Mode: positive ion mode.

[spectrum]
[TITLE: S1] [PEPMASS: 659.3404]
217.133/22% C13H17N2O+
245.113/100%
246.117/11%
268.165/9% C13H22N3O3+
392.180/6% C19H26N3O6+
489.229/17%
490.235/4%
Annotation: [M+H]+ of C32H46N6O9; probably CC(NC(=O)C(N)C(C)C)C(=O)N1CCCC1C(=O)NC(Cc1ccccc1)C(=O)N1CCCC1C(=O)NC(CCC(=O)O)C(=O)O or a near isomer. Class: Carboxylic acids and derivatives. Eluted at 3.7 min.
Chance of each structure for C32H46N6O9 [M+H]+: CC(NC(=O)C(N)C(C)C)C(=O)N1CCCC1C(=O)NC(Cc1ccccc1)C(=O)N1CCCC1C(=O)NC(CCC(=O)O)C(=O)O: 0.80; none of these: 0.20

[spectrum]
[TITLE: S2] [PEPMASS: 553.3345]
195.111/5% C10H15N2O2+
200.139/29% C9H18N3O2+
228.129/9% C5H18N5O5+
229.153/89% C11H21N2O3+
230.155/10%
326.203/100% C11H28N5O6+
327.207/21%
Annotation: [M+H]+ of C26H44N6O7; a weak lead is CCC(C)C(NC(=O)C(N)CC(N)=O)C(=O)N1CCCC1C(=O)N1CCCC1C(=O)NC(CC(C)C)C(=O)O or something close to it. Class: Polypeptides. Eluted at 3.9 min.
Chance of each structure for C26H44N6O7 [M+H]+: CCC(C)C(NC(=O)C(N)CC(N)=O)C(=O)N1CCCC1C(=O)N1CCCC1C(=O)NC(CC(C)C)C(=O)O: 0.30; CCC(C)C(NC(=O)C1CCCN1C(=O)C1CCCN1C(=O)C(NC(=O)C(N)CC(N)=O)C(C)CC)C(=O)O (in silico): 0.10; none of these: 0.60

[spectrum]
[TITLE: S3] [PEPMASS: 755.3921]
86.093/5%
167.081/7% C8H11N2O2+
184.104/13%
195.074/7%
212.100/65%
213.092/5%
213.115/7%
229.151/100%
230.151/11%
288.149/5%
302.141/7%
309.145/7%
316.150/8%
326.166/6%
343.188/8%
354.161/4%
413.210/4%
423.210/5%
440.238/59%
441.239/17%
442.244/5%
527.230/7%
Annotation: Ion C33H55N8O12+, likely [M+H]+ of C33H54N8O12; structure open. A better scan would help confirm this. Eluted at 3.9 min.

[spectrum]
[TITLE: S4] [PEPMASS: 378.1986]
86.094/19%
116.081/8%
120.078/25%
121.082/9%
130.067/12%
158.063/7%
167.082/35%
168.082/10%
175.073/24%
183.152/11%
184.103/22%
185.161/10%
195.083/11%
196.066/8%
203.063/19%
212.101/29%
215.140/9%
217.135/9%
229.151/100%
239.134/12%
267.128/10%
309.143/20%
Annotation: Best ion formula, uncertain: C19H28N3O5+. A better scan would help confirm this. Much of the strong signal is not assigned to this ion. Eluted at 3.9 min.

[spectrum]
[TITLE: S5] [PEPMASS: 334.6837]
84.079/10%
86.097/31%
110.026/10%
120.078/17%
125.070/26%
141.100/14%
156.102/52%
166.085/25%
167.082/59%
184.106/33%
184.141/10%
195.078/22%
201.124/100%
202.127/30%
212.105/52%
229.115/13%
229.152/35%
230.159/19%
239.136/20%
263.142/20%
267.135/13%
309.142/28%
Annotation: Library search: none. Formula: undetermined. Low-mass fragments fit 86.097 C5H12N+, 84.079 C5H10N+. Possible markers: 86.097 (leucine or isoleucine immonium). Eluted at 3.9 min.

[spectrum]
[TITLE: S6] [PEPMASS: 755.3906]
184.110/11% C13H14N+
198.121/13%
212.103/87%
213.103/18%
226.117/35% C10H16N3O3+
229.154/100% C11H21N2O3+
230.157/17%
244.129/19%
302.142/10%
309.147/9%
326.209/14%
343.196/12%
355.163/33%
396.229/11%
423.229/11%
440.251/82%
441.249/17%
455.216/11%
472.237/42%
553.322/9%
636.314/13%
755.400/20%
Annotation: Ion C33H55N8O12+, likely [M+H]+ of C33H54N8O12; structure open. Eluted at 3.9 min.

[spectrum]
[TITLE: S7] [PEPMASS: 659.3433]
120.081/5% C8H10N+
215.139/13% C10H19N2O3+
217.131/36% C13H17N2O+
231.096/6%
244.125/6% C5H18N5O6+
245.114/100%
246.121/12% C13H16N3O2+
247.116/5%
268.169/7% C18H22NO+
273.155/6% C11H21N4O4+
314.166/6%
360.189/6%
364.177/11% C20H22N5O2+
428.254/5%
461.240/37%
462.257/9%
489.236/20%
490.232/7%
556.272/8% C28H38N5O7+ (loss of C4H9NO2)
557.277/5%
595.314/8%
657.321/81%
Annotation: Best ion formula, uncertain: C32H47N6O9+. A better scan would help confirm this. Eluted at 3.9 min.
Chance of each structure for C32H46N6O9 [M+H]+: CC(NC(=O)C(N)C(C)C)C(=O)N1CCCC1C(=O)NC(Cc1ccccc1)C(=O)N1CCCC1C(=O)NC(CCC(=O)O)C(=O)O: 0.43; none of these: 0.57

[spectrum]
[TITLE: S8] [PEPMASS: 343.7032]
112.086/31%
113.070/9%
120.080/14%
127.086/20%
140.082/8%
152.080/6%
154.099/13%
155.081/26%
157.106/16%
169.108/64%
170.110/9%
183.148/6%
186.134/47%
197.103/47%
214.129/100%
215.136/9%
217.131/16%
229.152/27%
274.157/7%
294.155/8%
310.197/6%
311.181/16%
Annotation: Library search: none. Formula: undetermined. Low-mass fragments fit 120.080 C8H10N+, 113.070 C5H9N2O+. Eluted at 3.9 min.

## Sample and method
Sample origin: Staphylococcus aureus
Acquired on: impact
Method: positive polarity, MS2
Medium: RPMI + 10% LB
Strain: D712
Time: 2.25 h
Data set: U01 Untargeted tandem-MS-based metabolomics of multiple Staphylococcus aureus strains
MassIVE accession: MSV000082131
